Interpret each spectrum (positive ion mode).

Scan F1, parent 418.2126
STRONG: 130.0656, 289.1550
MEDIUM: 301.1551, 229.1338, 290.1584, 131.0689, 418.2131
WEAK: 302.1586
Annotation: C25H28N3O3+; most likely C25H27N3O3 as [M+H]+. No structure assigned. Eluted at 4.5 min.
Fragment ions: 130.0656 C9H8N+ | 229.1338 C14H17N2O+ (loss of C11H11NO2) | 289.1550 C16H21N2O3+ (loss of C9H7N) | 301.1551 C17H21N2O3+ (loss of C8H7N) | 418.2131 C25H28N3O3+ (precursor)

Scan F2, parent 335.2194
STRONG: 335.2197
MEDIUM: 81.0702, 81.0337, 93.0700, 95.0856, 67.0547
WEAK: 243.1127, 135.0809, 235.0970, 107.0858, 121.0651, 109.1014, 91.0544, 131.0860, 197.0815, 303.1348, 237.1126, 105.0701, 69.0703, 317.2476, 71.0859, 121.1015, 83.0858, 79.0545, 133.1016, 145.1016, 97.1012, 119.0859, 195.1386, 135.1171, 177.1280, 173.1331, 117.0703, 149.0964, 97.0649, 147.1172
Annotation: C18H32NaO4+; most likely C18H32O4 as [M+Na]+. No structure assigned. This scan alone may not settle the call. Eluted at 4.5 min.
Fragment ions: 67.0547 C5H7+ | 69.0703 C5H9+ | 71.0859 C5H11+ | 79.0545 C6H7+ | 81.0337 C5H5O+ | 81.0702 C6H9+ | 83.0858 C6H11+ | 91.0544 C7H7+ | 93.0700 C7H9+ | 95.0856 C7H11+ | 97.0649 C6H9O+ | 97.1012 C7H13+ | 105.0701 C8H9+ | 107.0858 C8H11+ | 109.1014 C8H13+ | 117.0703 C9H9+ | 119.0859 C9H11+ | 121.0651 C8H9O+ | 121.1015 C9H13+ | 131.0860 C10H11+ | 133.1016 C10H13+ | 135.0809 C9H11O+ | 135.1171 C10H15+ | 145.1016 C11H13+ (loss of C7H19NaO4) | 147.1172 C11H15+ (loss of C7H17NaO4) | 149.0964 C10H13O+ (loss of C8H19NaO3) | 173.1331 C13H17+ (loss of C5H15NaO4) | 177.1280 C12H17O+ (loss of C6H15NaO3) | 195.1386 C12H19O2+ (loss of C6H13NaO2) | 335.2197 C18H32NaO4+ (precursor)

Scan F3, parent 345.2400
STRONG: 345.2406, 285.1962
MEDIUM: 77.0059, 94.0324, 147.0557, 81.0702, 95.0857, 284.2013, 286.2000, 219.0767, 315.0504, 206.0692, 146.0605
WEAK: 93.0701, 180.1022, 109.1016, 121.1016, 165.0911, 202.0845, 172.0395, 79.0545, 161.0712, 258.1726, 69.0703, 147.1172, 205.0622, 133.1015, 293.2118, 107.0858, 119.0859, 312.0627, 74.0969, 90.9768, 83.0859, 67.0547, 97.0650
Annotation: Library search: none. Formula: undetermined. Fragments with one fitting formula: 147.1172 C11H15+, 133.1015 C10H13+, 121.1016 C9H13+, 119.0859 C9H11+, 109.1016 C8H13+, 107.0858 C8H11+, 97.0650 C6H9O+, 95.0857 C7H11+, 93.0701 C7H9+, 83.0859 C6H11+, 81.0702 C6H9+, 79.0545 C6H7+, 74.0969 C4H12N+, 69.0703 C5H9+, 67.0547 C5H7+. Eluted at 4.4 min.

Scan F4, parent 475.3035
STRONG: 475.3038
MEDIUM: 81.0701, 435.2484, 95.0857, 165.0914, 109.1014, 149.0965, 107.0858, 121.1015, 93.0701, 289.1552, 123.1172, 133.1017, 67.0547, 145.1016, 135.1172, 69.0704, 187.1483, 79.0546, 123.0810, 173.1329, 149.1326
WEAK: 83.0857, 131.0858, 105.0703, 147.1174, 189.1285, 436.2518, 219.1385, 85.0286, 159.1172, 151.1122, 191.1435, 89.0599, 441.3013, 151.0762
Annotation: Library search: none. Formula: undetermined. Fragments with one fitting formula: 173.1329 C13H17+, 159.1172 C12H15+, 151.1122 C10H15O+, 151.0762 C9H11O2+, 149.1326 C11H17+, 149.0965 C10H13O+, 147.1174 C11H15+, 145.1016 C11H13+, 135.1172 C10H15+, 133.1017 C10H13+, 131.0858 C10H11+, 123.1172 C9H15+, 123.0810 C8H11O+, 121.1015 C9H13+, 109.1014 C8H13+, 107.0858 C8H11+, 105.0703 C8H9+, 95.0857 C7H11+, 93.0701 C7H9+, 89.0599 C4H9O2+, 85.0286 C4H5O2+, 83.0857 C6H11+, 81.0701 C6H9+, 79.0546 C6H7+, 69.0704 C5H9+, 67.0547 C5H7+. Eluted at 4.5 min.

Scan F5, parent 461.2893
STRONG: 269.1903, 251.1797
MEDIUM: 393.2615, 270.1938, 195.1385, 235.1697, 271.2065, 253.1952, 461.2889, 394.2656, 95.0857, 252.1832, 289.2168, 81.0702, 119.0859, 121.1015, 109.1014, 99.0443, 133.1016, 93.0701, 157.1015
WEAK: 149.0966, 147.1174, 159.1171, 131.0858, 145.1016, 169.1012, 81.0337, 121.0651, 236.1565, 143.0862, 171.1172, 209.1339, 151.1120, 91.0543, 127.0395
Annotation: Ion formula probably C27H41O6+. This scan alone may not settle the call. Eluted at 4.4 min.
Fragment ions: 81.0702 C6H9+ | 93.0701 C7H9+ | 95.0857 C7H11+ | 99.0443 C5H7O2+ | 109.1014 C8H13+ | 119.0859 C9H11+ | 121.1015 C9H13+ | 131.0858 C10H11+ | 133.1016 C10H13+ | 145.1016 C11H13+ | 147.1174 C11H15+ | 149.0966 C10H13O+ | 157.1015 C12H13+ | 159.1171 C12H15+ | 169.1012 C13H13+ | 195.1385 C12H19O2+ | 235.1697 C15H23O2+ | 251.1797 C19H23+ | 253.1952 C19H25+ | 269.1903 C19H25O+ (loss of C8H16O5) | 271.2065 C19H27O+ (loss of C8H14O5) | 289.2168 C19H29O2+ (loss of C8H12O4) | 461.2889 C27H41O6+ (precursor)

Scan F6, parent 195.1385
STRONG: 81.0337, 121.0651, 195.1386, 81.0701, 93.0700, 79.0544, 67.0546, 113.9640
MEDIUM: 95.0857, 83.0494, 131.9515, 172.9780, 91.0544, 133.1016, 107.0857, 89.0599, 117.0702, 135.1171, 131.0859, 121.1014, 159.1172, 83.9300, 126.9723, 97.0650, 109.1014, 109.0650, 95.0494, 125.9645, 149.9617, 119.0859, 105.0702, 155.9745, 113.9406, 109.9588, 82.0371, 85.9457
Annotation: C12H19O2+; most likely C12H18O2 as [M+H]+. No structure assigned. Eluted at 4.4 min.
Fragment ions: 67.0546 C5H7+ (loss of C7H12O2) | 79.0544 C6H7+ (loss of C6H12O2) | 81.0337 C5H5O+ (loss of C7H14O) | 81.0701 C6H9+ (loss of C6H10O2) | 83.0494 C5H7O+ (loss of C7H12O) | 91.0544 C7H7+ (loss of C5H12O2) | 93.0700 C7H9+ (loss of C5H10O2) | 95.0494 C6H7O+ (loss of C6H12O) | 95.0857 C7H11+ (loss of C5H8O2) | 97.0650 C6H9O+ (loss of C6H10O) | 105.0702 C8H9+ (loss of C4H10O2) | 107.0857 C8H11+ (loss of C4H8O2) | 109.0650 C7H9O+ (loss of C5H10O) | 109.1014 C8H13+ (loss of C4H6O2) | 117.0702 C9H9+ (loss of C3H10O2) | 119.0859 C9H11+ (loss of C3H8O2) | 121.0651 C8H9O+ (loss of C4H10O) | 121.1014 C9H13+ (loss of C3H6O2) | 131.0859 C10H11+ (loss of C2H8O2) | 133.1016 C10H13+ (loss of C2H6O2) | 135.1171 C10H15+ (loss of C2H4O2) | 159.1172 C12H15+ (loss of 2 H2O) | 195.1386 C12H19O2+ (precursor)

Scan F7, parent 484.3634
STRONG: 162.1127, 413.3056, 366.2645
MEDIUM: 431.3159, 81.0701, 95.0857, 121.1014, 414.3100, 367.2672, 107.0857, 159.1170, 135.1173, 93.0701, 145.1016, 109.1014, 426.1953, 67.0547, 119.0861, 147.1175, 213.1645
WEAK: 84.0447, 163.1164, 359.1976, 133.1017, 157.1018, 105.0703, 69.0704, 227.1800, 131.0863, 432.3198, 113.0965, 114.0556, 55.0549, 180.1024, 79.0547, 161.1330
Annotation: Ion formula probably C27H50NO6+. Eluted at 4.4 min.
Fragment ions: 67.0547 C5H7+ | 69.0704 C5H9+ | 81.0701 C6H9+ | 93.0701 C7H9+ | 95.0857 C7H11+ | 105.0703 C8H9+ | 107.0857 C8H11+ | 109.1014 C8H13+ | 119.0861 C9H11+ | 121.1014 C9H13+ | 133.1017 C10H13+ | 135.1173 C10H15+ | 145.1016 C11H13+ | 147.1175 C11H15+ | 157.1018 C12H13+ | 159.1170 C12H15+ | 162.1127 C7H16NO3+ | 213.1645 C16H21+ | 227.1800 C17H23+ | 366.2645 C21H36NO4+ (loss of C6H14O2) | 413.3056 C27H41O3+ (loss of H9NO3) | 431.3159 C27H43O4+ (loss of 2 H2O + NH3)

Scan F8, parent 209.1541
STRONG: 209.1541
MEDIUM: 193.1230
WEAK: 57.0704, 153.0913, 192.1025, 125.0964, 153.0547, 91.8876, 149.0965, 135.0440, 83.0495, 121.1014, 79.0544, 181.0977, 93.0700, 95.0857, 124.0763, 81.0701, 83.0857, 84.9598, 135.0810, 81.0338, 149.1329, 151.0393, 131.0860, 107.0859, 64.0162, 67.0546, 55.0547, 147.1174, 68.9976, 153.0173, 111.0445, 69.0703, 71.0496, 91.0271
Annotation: C13H21O2+; most likely C13H20O2 as [M+H]+. No structure assigned. Eluted at 4.5 min.
Fragment ions: 55.0547 C4H7+ (loss of C9H14O2) | 57.0704 C4H9+ (loss of C9H12O2) | 67.0546 C5H7+ (loss of C8H14O2) | 68.9976 C3HO2+ (loss of C10H20) | 69.0703 C5H9+ (loss of C8H12O2) | 71.0496 C4H7O+ (loss of C9H14O) | 79.0544 C6H7+ (loss of C7H14O2) | 81.0338 C5H5O+ (loss of C8H16O) | 81.0701 C6H9+ (loss of C7H12O2) | 83.0495 C5H7O+ (loss of C8H14O) | 83.0857 C6H11+ (loss of C7H10O2) | 93.0700 C7H9+ (loss of C6H12O2) | 95.0857 C7H11+ (loss of C6H10O2) | 107.0859 C8H11+ (loss of C5H10O2) | 111.0445 C6H7O2+ (loss of C7H14) | 121.1014 C9H13+ (loss of C4H8O2) | 125.0964 C8H13O+ (loss of C5H8O) | 131.0860 C10H11+ (loss of C3H10O2) | 135.0810 C9H11O+ (loss of C4H10O) | 147.1174 C11H15+ (loss of C2H6O2) | 149.0965 C10H13O+ (loss of C3H8O) | 149.1329 C11H17+ (loss of C2H4O2) | 153.0913 C9H13O2+ (loss of C4H8) | 193.1230 C12H17O2+ (loss of CH4) | 209.1541 C13H21O2+ (precursor)

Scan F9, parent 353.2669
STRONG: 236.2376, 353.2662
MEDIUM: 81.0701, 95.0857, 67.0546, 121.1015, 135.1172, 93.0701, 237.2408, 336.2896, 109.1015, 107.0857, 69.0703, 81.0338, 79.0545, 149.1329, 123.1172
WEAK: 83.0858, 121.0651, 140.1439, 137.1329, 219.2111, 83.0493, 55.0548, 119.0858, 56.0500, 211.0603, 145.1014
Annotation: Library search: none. Formula: undetermined. Fragments with one fitting formula: 149.1329 C11H17+, 135.1172 C10H15+, 123.1172 C9H15+, 121.1015 C9H13+, 109.1015 C8H13+, 107.0857 C8H11+, 95.0857 C7H11+, 93.0701 C7H9+, 81.0701 C6H9+, 81.0338 C5H5O+, 79.0545 C6H7+, 69.0703 C5H9+, 67.0546 C5H7+. Eluted at 4.5 min.

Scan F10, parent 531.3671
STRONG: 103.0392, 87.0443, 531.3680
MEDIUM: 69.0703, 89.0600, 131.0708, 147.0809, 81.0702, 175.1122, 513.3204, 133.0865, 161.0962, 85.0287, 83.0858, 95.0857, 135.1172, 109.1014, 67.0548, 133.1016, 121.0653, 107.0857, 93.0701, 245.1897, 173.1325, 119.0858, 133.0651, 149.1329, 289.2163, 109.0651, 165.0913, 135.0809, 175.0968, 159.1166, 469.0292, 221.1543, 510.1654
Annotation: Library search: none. Formula: undetermined. Fragments with one fitting formula: 173.1325 C13H17+, 149.1329 C11H17+, 135.1172 C10H15+, 135.0809 C9H11O+, 133.1016 C10H13+, 133.0865 C6H13O3+, 131.0708 C6H11O3+, 121.0653 C8H9O+, 119.0858 C9H11+, 109.1014 C8H13+, 109.0651 C7H9O+, 107.0857 C8H11+, 103.0392 C4H7O3+, 95.0857 C7H11+, 93.0701 C7H9+, 89.0600 C4H9O2+, 87.0443 C4H7O2+, 85.0287 C4H5O2+, 83.0858 C6H11+, 81.0702 C6H9+, 69.0703 C5H9+, 67.0548 C5H7+. Eluted at 4.5 min.

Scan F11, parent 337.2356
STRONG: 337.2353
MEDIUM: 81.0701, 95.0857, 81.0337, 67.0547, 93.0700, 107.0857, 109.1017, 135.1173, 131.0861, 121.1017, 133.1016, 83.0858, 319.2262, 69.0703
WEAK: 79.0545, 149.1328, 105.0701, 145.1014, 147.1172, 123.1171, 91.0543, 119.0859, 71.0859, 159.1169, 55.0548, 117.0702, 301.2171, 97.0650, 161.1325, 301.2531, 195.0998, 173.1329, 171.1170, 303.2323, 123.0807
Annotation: Ion formula probably C18H34NaO4+. Eluted at 4.4 min.
Fragment ions: 55.0548 C4H7+ | 67.0547 C5H7+ | 69.0703 C5H9+ | 71.0859 C5H11+ | 79.0545 C6H7+ | 81.0337 C5H5O+ | 81.0701 C6H9+ | 83.0858 C6H11+ | 91.0543 C7H7+ | 93.0700 C7H9+ | 95.0857 C7H11+ | 97.0650 C6H9O+ | 105.0701 C8H9+ | 107.0857 C8H11+ | 109.1017 C8H13+ | 117.0702 C9H9+ | 119.0859 C9H11+ | 121.1017 C9H13+ | 123.0807 C8H11O+ | 123.1171 C9H15+ | 131.0861 C10H11+ | 133.1016 C10H13+ | 135.1173 C10H15+ | 145.1014 C11H13+ (loss of C7H21NaO4) | 147.1172 C11H15+ (loss of C7H19NaO4) | 149.1328 C11H17+ (loss of C7H17NaO4) | 159.1169 C12H15+ (loss of C6H19NaO4) | 161.1325 C12H17+ (loss of C6H17NaO4) | 171.1170 C13H15+ (loss of C5H19NaO4) | 173.1329 C13H17+ (loss of C5H17NaO4) | 195.0998 C9H16NaO3+ (loss of C9H18O) | 319.2262 C18H32NaO3+ (loss of H2O) | 337.2353 C18H34NaO4+ (precursor)

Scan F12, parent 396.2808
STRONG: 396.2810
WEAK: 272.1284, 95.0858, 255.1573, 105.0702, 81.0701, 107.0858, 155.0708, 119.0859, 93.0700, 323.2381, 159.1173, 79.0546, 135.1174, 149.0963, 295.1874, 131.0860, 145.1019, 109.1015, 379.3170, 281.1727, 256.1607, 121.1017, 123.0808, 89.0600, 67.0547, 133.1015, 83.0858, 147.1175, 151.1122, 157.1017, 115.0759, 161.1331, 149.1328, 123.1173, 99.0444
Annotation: Ion formula probably C21H40NaO5+. The selected precursor is its M+1 isotope peak. Eluted at 4.4 min.

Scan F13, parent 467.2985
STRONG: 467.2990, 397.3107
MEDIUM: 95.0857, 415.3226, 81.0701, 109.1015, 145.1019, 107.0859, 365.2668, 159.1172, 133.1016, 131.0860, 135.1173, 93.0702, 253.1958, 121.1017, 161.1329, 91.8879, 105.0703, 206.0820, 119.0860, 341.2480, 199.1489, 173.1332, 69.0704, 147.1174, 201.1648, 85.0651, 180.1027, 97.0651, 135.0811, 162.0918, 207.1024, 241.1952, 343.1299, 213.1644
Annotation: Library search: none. Formula: undetermined. Fragments with one fitting formula: 173.1332 C13H17+, 161.1329 C12H17+, 159.1172 C12H15+, 147.1174 C11H15+, 145.1019 C11H13+, 135.1173 C10H15+, 135.0811 C9H11O+, 133.1016 C10H13+, 131.0860 C10H11+, 121.1017 C9H13+, 119.0860 C9H11+, 109.1015 C8H13+, 107.0859 C8H11+, 105.0703 C8H9+, 97.0651 C6H9O+, 95.0857 C7H11+, 93.0702 C7H9+, 85.0651 C5H9O+, 81.0701 C6H9+, 69.0704 C5H9+. Eluted at 4.4 min.

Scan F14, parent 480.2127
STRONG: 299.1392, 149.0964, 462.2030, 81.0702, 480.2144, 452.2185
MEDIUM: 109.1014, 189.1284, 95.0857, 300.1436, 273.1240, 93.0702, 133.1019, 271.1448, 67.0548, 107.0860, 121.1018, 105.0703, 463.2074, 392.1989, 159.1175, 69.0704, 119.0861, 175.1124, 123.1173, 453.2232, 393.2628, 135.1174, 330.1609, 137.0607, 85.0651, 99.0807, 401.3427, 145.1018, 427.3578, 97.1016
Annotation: Ion formula probably C26H30N3O6+. Eluted at 4.4 min.
Possible structures for C26H29N3O6 [M+H]+ (probability): C=CC1=C(C)C(=Cc2[nH]c(Cc3[nH]c(C=O)c(C)c3CCC(=O)O)c(CCC(=O)O)c2C)NC1=O (0.05) | C=CC1=C(C)C(=O)NC1=Cc1[nH]c(Cc2[nH]c(C=O)c(C)c2CCC(=O)O)c(CCC(=O)O)c1C (0.05) | other (0.90)
Fragment ions: 67.0548 C5H7+ | 69.0704 C5H9+ | 81.0702 C6H9+ | 85.0651 C5H9O+ | 93.0702 C7H9+ | 95.0857 C7H11+ | 97.1016 C7H13+ | 99.0807 C6H11O+ | 105.0703 C8H9+ | 107.0860 C8H11+ | 109.1014 C8H13+ | 119.0861 C9H11+ | 121.1018 C9H13+ | 123.1173 C9H15+ | 133.1019 C10H13+ | 135.1174 C10H15+ | 137.0607 C8H9O2+ | 145.1018 C11H13+ | 149.0964 C10H13O+ | 159.1175 C12H15+ | 175.1124 C12H15O+ | 189.1284 C13H17O+ | 271.1448 C16H19N2O2+ | 273.1240 C15H17N2O3+ | 299.1392 C17H19N2O3+ (loss of C9H11NO3) | 330.1609 C21H20N3O+ (loss of C5H10O5) | 392.1989 C23H26N3O3+ (loss of C3H4O3) | 452.2185 C25H30N3O5+ (loss of CO) | 462.2030 C26H28N3O5+ (loss of H2O) | 480.2144 C26H30N3O6+ (precursor)

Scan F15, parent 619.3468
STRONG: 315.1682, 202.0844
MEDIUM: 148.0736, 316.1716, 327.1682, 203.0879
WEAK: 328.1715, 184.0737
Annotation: Likely Stercobilinogen, CCC1C(=O)NC(Cc2[nH]c(Cc3[nH]c(CC4NC(=O)C(C)C4CC)c(C)c3CCC(=O)O)c(CCC(=O)O)c2C)C1C (C33H48N4O6, [M+Na]+). Eluted at 4.5 min.
Possible structures for C33H48N4O6 [M+Na]+ (probability): Stercobilinogen, CCC1C(=O)NC(Cc2[nH]c(Cc3[nH]c(CC4NC(=O)C(C)C4CC)c(C)c3CCC(=O)O)c(CCC(=O)O)c2C)C1C (0.77) | other (0.23)
Fragment ions: 148.0736 C7H11NNaO+ | 202.0844 C10H13NNaO2+ | 315.1682 C16H24N2NaO3+

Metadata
Species: Homo sapiens
Mass spectrometer: Q Exactive
Material: feces
Method: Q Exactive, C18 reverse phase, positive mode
Material form: lyophilized
Treatment: omnivore diet
Extract: methanol-water (1:1)
Project: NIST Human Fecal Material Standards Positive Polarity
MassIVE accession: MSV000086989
